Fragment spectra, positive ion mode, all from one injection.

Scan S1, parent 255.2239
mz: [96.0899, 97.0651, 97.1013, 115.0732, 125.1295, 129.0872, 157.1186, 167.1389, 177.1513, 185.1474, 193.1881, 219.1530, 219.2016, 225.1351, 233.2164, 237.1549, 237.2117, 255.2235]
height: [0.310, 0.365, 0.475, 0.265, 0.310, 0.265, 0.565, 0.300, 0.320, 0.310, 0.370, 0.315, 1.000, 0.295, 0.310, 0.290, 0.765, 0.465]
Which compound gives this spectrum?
Mass differences fit 2 H2O to 219.2016. Eluted at 360 s.

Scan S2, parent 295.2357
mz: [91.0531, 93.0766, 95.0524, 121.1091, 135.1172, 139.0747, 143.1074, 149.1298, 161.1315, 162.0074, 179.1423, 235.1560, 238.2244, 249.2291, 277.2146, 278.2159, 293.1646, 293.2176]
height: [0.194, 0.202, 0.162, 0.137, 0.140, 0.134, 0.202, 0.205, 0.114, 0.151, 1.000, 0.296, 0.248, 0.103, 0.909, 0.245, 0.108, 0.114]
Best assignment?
Mass differences fit CH2O2 to 249.2291. Low-mass fragments fit 143.1074 C8H15O2+. Eluted at 364 s.

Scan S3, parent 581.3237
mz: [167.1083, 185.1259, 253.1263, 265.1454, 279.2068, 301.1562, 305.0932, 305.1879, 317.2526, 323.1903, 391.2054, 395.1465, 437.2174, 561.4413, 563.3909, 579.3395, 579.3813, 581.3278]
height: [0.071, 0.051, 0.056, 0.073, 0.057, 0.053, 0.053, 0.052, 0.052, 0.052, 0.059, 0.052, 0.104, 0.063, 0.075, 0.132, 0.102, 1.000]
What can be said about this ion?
Ion formula probably C29H50NaO10+. This ion alone may not settle the call. Eluted at 383 s.

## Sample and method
MS platform: maXis
Sample: run type: blank
Dataset: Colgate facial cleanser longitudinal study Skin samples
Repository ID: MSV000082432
